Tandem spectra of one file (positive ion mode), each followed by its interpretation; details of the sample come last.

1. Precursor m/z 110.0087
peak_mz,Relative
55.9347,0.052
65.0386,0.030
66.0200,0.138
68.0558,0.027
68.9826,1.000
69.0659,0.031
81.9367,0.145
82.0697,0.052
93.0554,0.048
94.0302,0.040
Reads as inorganic or metal-containing ion. Estimated probability 0.80.

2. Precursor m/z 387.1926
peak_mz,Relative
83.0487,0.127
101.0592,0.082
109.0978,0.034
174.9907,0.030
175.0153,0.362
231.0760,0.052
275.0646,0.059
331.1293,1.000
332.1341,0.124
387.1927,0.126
Ion formula probably C21H27N2O5+. Estimated probability 0.75.
Peaks:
  387.1927 = C21H27N2O5+ precursor
  331.1293 = C17H19N2O5+ (C4H8 lost)
  275.0646 = C13H11N2O5+
  231.0760 = C12H11N2O3+
  101.0592 = C5H9O2+
  83.0487 = C5H7O+

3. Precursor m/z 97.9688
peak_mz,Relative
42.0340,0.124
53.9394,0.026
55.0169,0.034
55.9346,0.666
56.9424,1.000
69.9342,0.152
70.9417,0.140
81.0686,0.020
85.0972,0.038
Reads as inorganic or metal-containing ion. Estimated probability 0.80.

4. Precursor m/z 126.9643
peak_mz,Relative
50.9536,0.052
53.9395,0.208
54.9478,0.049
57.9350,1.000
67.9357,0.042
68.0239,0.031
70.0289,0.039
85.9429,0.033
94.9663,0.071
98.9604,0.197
Reads as inorganic or metal-containing ion. Estimated probability 0.80.

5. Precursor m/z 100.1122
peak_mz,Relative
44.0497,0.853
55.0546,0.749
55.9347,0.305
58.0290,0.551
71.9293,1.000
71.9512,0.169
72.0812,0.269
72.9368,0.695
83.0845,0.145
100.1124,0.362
Likely formula C6H13N ([M+H]+, ion C6H14N+).

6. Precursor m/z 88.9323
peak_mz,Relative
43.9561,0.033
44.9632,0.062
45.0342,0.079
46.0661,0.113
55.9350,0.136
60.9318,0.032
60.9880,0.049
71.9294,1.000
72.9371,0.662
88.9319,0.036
Reads as inorganic or metal-containing ion. Estimated probability 0.80.

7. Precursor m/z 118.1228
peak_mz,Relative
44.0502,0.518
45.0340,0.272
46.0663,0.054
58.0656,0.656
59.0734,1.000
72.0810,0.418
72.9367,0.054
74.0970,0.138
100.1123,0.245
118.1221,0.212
Likely N,N-Diethylethanolamine, CCN(CC)CCO (C6H15NO, [M+H]+). Likely class: Organonitrogen compounds. Estimated probability 0.80.
Peaks:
  118.1221 = C6H16NO+ precursor
  100.1123 = C6H14N+ (H2O lost)
  74.0970 = C4H12N+ (C2H4O lost)
  72.0810 = C4H10N+ (C2H6O lost)
  58.0656 = C3H8N+ (C3H8O lost)
  45.0340 = C2H5O+ (C4H11N lost)
  44.0502 = C2H6N+ (C4H10O lost)
Ranked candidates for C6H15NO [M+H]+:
  N,N-Diethylethanolamine, CCN(CC)CCO, p=80%
  something else, p=20%

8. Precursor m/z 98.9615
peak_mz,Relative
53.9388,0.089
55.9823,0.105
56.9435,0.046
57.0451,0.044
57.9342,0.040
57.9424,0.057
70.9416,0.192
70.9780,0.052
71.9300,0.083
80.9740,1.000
Reads as inorganic or metal-containing ion. Estimated probability 0.80.

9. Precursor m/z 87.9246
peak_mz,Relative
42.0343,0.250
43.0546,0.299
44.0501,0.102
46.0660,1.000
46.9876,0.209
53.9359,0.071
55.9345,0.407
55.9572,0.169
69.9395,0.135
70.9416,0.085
No formula scored well. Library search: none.

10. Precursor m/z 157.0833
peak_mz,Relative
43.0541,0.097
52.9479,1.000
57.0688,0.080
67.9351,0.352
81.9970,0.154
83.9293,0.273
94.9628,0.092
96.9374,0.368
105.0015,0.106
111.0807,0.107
Small ions: 57.0688 C4H9+, 43.0541 C3H7+. No formula scored well. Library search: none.

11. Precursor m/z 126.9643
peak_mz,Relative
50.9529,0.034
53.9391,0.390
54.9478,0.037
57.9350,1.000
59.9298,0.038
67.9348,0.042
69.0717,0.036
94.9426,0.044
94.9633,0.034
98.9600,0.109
Reads as inorganic or metal-containing ion. Estimated probability 0.80.

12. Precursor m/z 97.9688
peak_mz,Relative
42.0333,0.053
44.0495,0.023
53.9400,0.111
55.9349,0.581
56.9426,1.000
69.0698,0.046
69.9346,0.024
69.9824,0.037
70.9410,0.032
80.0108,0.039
Reads as inorganic or metal-containing ion. Estimated probability 0.80.

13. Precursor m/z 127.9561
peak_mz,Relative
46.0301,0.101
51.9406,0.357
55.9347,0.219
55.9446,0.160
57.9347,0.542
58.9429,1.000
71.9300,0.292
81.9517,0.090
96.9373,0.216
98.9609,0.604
Reads as inorganic or metal-containing ion. Estimated probability 0.80.

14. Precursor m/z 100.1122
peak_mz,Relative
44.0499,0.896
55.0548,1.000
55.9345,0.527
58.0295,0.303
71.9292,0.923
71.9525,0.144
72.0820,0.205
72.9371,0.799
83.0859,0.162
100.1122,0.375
Likely formula C6H13N ([M+H]+, ion C6H14N+).

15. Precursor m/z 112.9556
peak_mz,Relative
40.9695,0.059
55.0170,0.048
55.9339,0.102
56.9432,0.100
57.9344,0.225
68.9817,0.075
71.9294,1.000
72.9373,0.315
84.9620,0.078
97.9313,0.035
Reads as inorganic or metal-containing ion. Estimated probability 0.80.

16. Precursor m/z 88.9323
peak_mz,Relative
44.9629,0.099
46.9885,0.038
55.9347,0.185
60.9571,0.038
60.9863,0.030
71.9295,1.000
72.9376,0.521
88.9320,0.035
Reads as inorganic or metal-containing ion. Estimated probability 0.80.

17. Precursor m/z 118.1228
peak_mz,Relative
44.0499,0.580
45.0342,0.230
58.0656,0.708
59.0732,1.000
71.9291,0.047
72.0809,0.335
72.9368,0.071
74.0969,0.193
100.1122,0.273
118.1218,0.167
Likely N,N-Diethylethanolamine, CCN(CC)CCO (C6H15NO, [M+H]+). Likely class: Organonitrogen compounds. Estimated probability 0.80.
Peaks:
  118.1218 = C6H16NO+ precursor
  100.1122 = C6H14N+ (H2O lost)
  74.0969 = C4H12N+ (C2H4O lost)
  72.0809 = C4H10N+ (C2H6O lost)
  58.0656 = C3H8N+ (C3H8O lost)
  45.0342 = C2H5O+ (C4H11N lost)
  44.0499 = C2H6N+ (C4H10O lost)
Ranked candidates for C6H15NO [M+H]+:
  N,N-Diethylethanolamine, CCN(CC)CCO, p=80%
  something else, p=20%

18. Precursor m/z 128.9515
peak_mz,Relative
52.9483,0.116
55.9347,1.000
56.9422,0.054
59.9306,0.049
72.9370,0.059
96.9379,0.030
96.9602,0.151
Reads as inorganic or metal-containing ion. Estimated probability 0.80.

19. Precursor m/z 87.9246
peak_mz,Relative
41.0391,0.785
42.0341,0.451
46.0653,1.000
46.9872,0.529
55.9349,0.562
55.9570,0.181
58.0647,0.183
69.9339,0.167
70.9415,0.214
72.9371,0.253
No formula scored well. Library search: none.

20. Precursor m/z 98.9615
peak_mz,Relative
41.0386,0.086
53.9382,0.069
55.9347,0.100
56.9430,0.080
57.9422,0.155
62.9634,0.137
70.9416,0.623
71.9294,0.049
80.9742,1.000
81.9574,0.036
Reads as inorganic or metal-containing ion. Estimated probability 0.80.

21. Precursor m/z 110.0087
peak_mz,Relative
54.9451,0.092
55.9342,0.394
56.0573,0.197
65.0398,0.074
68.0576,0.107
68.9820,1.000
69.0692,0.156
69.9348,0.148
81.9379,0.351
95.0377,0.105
Reads as inorganic or metal-containing ion. Estimated probability 0.80.

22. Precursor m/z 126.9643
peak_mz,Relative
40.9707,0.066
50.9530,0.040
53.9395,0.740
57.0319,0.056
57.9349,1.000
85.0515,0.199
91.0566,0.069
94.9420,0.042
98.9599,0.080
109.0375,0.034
Reads as inorganic or metal-containing ion. Estimated probability 0.80.

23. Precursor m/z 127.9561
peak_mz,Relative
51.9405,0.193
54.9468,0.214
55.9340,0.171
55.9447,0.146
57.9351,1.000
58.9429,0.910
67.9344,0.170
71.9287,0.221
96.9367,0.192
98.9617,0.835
Reads as inorganic or metal-containing ion. Estimated probability 0.80.

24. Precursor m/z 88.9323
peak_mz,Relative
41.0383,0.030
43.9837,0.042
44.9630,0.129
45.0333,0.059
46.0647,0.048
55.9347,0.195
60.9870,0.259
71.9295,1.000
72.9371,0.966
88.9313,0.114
Reads as inorganic or metal-containing ion. Estimated probability 0.80.

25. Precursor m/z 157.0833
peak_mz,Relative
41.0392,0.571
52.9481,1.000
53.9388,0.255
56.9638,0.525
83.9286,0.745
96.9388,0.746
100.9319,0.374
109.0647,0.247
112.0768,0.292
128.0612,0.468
No formula scored well. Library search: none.

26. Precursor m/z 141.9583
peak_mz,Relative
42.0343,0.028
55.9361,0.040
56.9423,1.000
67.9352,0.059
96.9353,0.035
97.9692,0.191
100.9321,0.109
Reads as inorganic or metal-containing ion. Estimated probability 0.80.

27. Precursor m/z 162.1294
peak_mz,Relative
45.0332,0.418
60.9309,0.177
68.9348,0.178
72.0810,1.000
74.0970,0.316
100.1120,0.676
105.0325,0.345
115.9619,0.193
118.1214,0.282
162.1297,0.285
Small ions: 100.1120 C6H14N+, 72.0810 C4H10N+. No formula scored well. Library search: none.

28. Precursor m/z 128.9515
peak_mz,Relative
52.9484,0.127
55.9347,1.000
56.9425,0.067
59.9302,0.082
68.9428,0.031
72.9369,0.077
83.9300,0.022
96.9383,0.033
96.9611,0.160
Reads as inorganic or metal-containing ion. Estimated probability 0.80.

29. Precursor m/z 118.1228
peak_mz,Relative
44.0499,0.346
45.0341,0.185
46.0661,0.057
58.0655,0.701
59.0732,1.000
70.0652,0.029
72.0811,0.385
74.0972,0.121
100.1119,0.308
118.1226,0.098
Likely N,N-Diethylethanolamine, CCN(CC)CCO (C6H15NO, [M+H]+). Likely class: Organonitrogen compounds. Estimated probability 0.80.
Peaks:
  118.1226 = C6H16NO+ precursor
  100.1119 = C6H14N+ (H2O lost)
  74.0972 = C4H12N+ (C2H4O lost)
  72.0811 = C4H10N+ (C2H6O lost)
  58.0655 = C3H8N+ (C3H8O lost)
  45.0341 = C2H5O+ (C4H11N lost)
  44.0499 = C2H6N+ (C4H10O lost)
Ranked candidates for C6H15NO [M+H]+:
  N,N-Diethylethanolamine, CCN(CC)CCO, p=80%
  something else, p=20%

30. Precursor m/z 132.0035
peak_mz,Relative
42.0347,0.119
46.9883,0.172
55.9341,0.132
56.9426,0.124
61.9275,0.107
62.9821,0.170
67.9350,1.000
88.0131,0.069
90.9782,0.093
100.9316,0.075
Reads as inorganic or metal-containing ion. Estimated probability 0.80.

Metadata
Source: Homo sapiens
Mass spectrometer: 6545 Q-TOF LC/MS
Study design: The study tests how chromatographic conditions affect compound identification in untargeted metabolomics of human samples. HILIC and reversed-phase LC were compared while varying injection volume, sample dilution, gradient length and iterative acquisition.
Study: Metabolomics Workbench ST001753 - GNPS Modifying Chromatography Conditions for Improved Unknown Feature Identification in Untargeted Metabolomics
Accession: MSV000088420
